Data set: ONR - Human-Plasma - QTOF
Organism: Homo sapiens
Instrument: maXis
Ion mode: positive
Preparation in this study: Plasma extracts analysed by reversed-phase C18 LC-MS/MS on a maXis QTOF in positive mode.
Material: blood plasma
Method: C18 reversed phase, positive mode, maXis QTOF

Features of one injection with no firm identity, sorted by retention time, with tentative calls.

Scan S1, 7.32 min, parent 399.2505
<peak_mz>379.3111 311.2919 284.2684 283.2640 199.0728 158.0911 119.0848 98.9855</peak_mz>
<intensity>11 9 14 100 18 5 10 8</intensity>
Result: Best ion formula, uncertain: C18H40O7P+. Some main peaks are unassigned, so the spectrum may be mixed.

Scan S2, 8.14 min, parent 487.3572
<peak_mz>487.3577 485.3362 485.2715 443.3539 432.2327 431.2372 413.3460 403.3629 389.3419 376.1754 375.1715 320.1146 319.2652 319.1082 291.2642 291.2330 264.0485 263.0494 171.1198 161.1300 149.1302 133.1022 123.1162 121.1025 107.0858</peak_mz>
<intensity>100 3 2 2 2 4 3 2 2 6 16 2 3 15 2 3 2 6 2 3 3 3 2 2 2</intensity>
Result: Small ions: 133.1022 C10H13+, 123.1162 C9H15+, 107.0858 C8H11+.

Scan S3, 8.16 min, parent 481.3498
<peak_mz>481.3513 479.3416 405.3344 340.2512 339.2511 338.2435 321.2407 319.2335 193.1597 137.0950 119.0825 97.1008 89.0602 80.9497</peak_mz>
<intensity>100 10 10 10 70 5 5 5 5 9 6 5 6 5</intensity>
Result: Best ion formula, uncertain: C26H50NaO6+. Estimated probability 0.68.
Peak assignments: 481.3513 C26H50NaO6+ precursor | 405.3344 C24H46NaO3+ (C2H4O3 lost) | 339.2511 C18H36NaO4+ (C8H14O2 lost) | 321.2407 C18H34NaO3+ (C8H16O3 lost) | 193.1597 C13H21O+ | 97.1008 C7H13+

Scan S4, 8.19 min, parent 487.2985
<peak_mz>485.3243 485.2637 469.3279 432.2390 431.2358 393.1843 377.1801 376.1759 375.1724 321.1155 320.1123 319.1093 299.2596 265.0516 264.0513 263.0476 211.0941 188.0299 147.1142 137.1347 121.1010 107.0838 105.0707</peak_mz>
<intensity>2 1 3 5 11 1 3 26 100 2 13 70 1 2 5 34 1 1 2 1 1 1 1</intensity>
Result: Tentatively CC(C)(C)c1cc2c(c(C(C)(C)C)c1)OP(=O)(O)Oc1c(cc(C(C)(C)C)cc1C(C)(C)C)C2 (C29H43O4P, [M+H]+). Estimated probability 0.52.
Possible structures for C29H43O4P [M+H]+ (probability): CC(C)(C)c1cc2c(c(C(C)(C)C)c1)OP(=O)(O)Oc1c(cc(C(C)(C)C)cc1C(C)(C)C)C2 (0.52) | CC(C)(C)c1ccc2c(C(C)(C)C)c1Cc1c(C(C)(C)C)ccc(c1C(C)(C)C)OP(=O)(O)O2 (0.04) | COP1(=O)Oc2c(cc(C(C)(C)C)cc2C(C)(C)C)-c2cc(C(C)(C)C)cc(C(C)(C)C)c2O1 (0.04) | CC(C)(C)c1cc2c(c(C(C)(C)C)c1)Cc1c(cc(C(C)(C)C)cc1C(C)(C)C)OP(=O)(O)O2 (0.04) | none of these (0.36)
Peak assignments: 431.2358 C25H36O4P+ (C4H8 lost) | 375.1724 C21H28O4P+ (C8H16 lost) | 319.1093 C17H20O4P+ (C12H24 lost) | 263.0476 C13H12O4P+

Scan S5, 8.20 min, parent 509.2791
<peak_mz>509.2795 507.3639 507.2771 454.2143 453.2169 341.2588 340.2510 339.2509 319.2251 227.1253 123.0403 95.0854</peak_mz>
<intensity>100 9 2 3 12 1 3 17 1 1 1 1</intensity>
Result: The ion is C29H43NaO4P+. This ion alone may not settle the call.

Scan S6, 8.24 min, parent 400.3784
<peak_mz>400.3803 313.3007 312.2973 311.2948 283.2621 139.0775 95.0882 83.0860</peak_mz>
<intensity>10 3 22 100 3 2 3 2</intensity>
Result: Tentatively 2-hydroxyethyl-dimethyl-(2-octadecanoyloxyethyl)azanium, CCCCCCCCCCCCCCCCCC(=O)OCC[N+](C)(C)CCO or a related isomer (C24H50NO3, [M]+). Estimated probability 0.59.
Possible structures for C24H50NO3 [M]+ (probability): 2-hydroxyethyl-dimethyl-(2-octadecanoyloxyethyl)azanium, CCCCCCCCCCCCCCCCCC(=O)OCC[N+](C)(C)CCO (0.59) | none of these (0.41)
Peak assignments: 400.3803 C24H50NO3+ precursor | 311.2948 C20H39O2+ (C4H11NO lost)

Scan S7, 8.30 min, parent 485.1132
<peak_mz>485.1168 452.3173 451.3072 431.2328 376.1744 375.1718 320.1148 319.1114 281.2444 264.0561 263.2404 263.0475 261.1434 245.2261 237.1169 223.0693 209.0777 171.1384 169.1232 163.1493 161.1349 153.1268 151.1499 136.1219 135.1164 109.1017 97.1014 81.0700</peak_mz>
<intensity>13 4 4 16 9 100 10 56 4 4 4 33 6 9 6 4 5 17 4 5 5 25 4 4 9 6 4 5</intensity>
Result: Best ion formula, uncertain: C23H21F3N2NaO3S+. This ion alone may not settle the call.

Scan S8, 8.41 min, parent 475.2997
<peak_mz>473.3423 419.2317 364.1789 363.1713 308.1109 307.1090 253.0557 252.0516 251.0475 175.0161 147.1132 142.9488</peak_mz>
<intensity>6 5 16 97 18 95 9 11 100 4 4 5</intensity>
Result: Likely formula C28H43O4P ([M+H]+, ion C28H44O4P+). Estimated probability 0.90.
Possible structures for C28H43O4P [M+H]+ (probability): bis(2,4-ditert-butylphenyl) hydrogen phosphate, CC(C)(C)c1ccc(OP(=O)(O)Oc2ccc(C(C)(C)C)cc2C(C)(C)C)c(C(C)(C)C)c1 (0.30) | bis(2,6-ditert-butylphenyl) hydrogen phosphate, CC(C)(C)c1cccc(C(C)(C)C)c1OP(=O)(O)Oc1c(C(C)(C)C)cccc1C(C)(C)C (0.07) | CC(C)(C)CC(C)(C)c1ccc(OP(=O)(O)Oc2ccc(C(C)(C)CC(C)(C)C)cc2)cc1 (0.04) | bis(3,5-ditert-butylphenyl) hydrogen phosphate, CC(C)(C)c1cc(OP(=O)(O)Oc2cc(C(C)(C)C)cc(C(C)(C)C)c2)cc(C(C)(C)C)c1 (0.03) | none of these (0.56)
Peak assignments: 364.1789 C20H29O4P+• | 363.1713 C20H28O4P+ (C8H16 lost) | 307.1090 C16H20O4P+ (C12H24 lost) | 251.0475 C12H12O4P+

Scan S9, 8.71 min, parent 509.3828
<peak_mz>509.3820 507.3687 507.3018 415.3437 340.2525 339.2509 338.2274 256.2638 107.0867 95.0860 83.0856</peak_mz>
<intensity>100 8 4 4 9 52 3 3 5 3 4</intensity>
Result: Small ions: 95.0860 C7H11+, 83.0856 C6H11+.

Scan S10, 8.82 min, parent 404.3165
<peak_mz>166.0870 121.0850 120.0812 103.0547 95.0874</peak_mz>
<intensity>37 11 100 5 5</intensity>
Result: [M+H]+ of C25H41NO3; probably Phe-C16:0, CCCCCCCCCCCCCCCC(=O)NC(Cc1ccccc1)C(=O)O or a near isomer. Estimated probability 0.83.
Possible structures for C25H41NO3 [M+H]+ (probability): Phe-C16:0, CCCCCCCCCCCCCCCC(=O)NC(Cc1ccccc1)C(=O)O (0.83) | none of these (0.17)
Peak assignments: 166.0870 C9H12NO2+ | 120.0812 C8H10N+ | 103.0547 C8H7+

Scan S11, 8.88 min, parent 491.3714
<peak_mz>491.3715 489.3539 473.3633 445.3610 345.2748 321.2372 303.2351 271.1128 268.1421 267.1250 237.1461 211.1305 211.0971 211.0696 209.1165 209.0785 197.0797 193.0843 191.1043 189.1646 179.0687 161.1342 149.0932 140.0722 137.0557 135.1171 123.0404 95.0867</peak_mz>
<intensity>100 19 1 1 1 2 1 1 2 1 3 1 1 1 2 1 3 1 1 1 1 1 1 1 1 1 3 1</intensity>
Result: Best ion formula, uncertain: C30H51O5+. A better scan would help confirm this.

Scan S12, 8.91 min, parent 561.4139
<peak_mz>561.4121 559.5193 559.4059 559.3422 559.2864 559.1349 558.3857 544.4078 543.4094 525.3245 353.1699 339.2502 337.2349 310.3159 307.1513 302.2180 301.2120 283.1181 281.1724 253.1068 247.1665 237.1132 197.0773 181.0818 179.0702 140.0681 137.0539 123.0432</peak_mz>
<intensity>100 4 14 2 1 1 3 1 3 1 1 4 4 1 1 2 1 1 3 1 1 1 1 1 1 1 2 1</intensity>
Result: Best ion formula, uncertain: C34H57O6+. A better scan would help confirm this.

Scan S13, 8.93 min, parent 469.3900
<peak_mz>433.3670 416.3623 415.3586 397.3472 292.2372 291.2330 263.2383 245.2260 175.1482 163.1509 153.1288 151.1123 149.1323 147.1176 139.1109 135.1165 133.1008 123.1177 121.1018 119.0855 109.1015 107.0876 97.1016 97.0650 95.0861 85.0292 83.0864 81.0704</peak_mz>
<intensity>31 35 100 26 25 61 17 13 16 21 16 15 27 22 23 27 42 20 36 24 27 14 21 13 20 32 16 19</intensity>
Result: Best ion formula, uncertain: C28H53O5+. A better scan would help confirm this. Estimated probability 0.85.
Possible structures for C28H52O5 [M+H]+ (probability): CC(CCCC(C)(O)CCCC(C)C(=O)O)CCCC1(C)CCC2CC(O)C(C)C(C)C2O1 (0.10) | none of these (0.90)
Peak assignments: 433.3670 C28H49O3+ (2 H2O lost) | 415.3586 C28H47O2+ (3 H2O lost) | 397.3472 C28H45O+ (H8O4 lost) | 263.2383 C18H31O+ | 245.2260 C18H29+ | 175.1482 C13H19+ | 151.1123 C10H15O+ | 149.1323 C11H17+ | 147.1176 C11H15+ | 135.1165 C10H15+ | 133.1008 C10H13+ | 123.1177 C9H15+ | 121.1018 C9H13+ | 119.0855 C9H11+ | 109.1015 C8H13+ | 97.1016 C7H13+ | 97.0650 C6H9O+ | 95.0861 C7H11+ | 85.0292 C4H5O2+ | 83.0864 C6H11+ | 81.0704 C6H9+

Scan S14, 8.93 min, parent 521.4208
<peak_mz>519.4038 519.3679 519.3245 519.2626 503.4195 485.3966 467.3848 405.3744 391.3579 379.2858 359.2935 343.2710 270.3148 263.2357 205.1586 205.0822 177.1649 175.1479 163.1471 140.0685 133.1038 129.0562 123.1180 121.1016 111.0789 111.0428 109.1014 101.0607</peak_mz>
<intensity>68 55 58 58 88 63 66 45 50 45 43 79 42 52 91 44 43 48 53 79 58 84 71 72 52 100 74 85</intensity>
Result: Best ion formula, uncertain: C32H57O5+.

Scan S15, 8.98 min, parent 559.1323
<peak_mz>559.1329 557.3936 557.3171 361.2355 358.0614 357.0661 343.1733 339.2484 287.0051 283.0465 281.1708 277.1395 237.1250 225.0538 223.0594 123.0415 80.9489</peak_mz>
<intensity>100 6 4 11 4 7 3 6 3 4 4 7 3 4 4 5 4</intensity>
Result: Reads as siloxane background ion. A better scan would help confirm this. Estimated probability 0.93.

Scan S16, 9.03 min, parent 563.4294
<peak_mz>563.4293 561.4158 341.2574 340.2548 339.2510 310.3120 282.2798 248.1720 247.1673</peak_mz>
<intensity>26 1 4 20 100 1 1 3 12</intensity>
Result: Best ion formula, uncertain: C32H60NaO6+. Estimated probability 0.59.
Peak assignments: 563.4293 C32H60NaO6+ precursor | 339.2510 C18H36NaO4+ | 247.1673 C14H24NaO2+

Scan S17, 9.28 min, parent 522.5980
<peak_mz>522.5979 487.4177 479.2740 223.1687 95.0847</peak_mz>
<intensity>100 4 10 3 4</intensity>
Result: Best ion formula, uncertain: C36H76N+.

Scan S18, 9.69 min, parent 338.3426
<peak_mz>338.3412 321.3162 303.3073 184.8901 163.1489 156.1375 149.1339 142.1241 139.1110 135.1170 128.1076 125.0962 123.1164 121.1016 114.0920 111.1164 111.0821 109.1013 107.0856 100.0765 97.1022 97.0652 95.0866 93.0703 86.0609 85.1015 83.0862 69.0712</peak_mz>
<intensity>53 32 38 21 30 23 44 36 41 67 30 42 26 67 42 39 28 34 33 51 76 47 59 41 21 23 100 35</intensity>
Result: Likely formula C22H43NO ([M+H]+, ion C22H44NO+). Likely class: Fatty Acyls. Estimated probability 0.96.
Peak assignments: 338.3412 C22H44NO+ precursor | 321.3162 C22H41O+ (NH3 lost) | 163.1489 C12H19+ (C10H25NO lost) | 139.1110 C9H15O+ (C13H29N lost) | 135.1170 C10H15+ | 128.1076 C7H14NO+ | 125.0962 C8H13O+ | 123.1164 C9H15+ | 121.1016 C9H13+ | 114.0920 C6H12NO+ | 111.1164 C8H15+ | 109.1013 C8H13+ | 107.0856 C8H11+ | 100.0765 C5H10NO+ | 97.1022 C7H13+ | 97.0652 C6H9O+ | 95.0866 C7H11+ | 93.0703 C7H9+ | 86.0609 C4H8NO+ | 85.1015 C6H13+ | 83.0862 C6H11+

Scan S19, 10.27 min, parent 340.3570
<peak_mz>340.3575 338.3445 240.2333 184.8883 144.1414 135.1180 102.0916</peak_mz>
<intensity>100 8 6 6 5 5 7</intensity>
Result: The ion is C22H46NO+. A better scan would help confirm this.
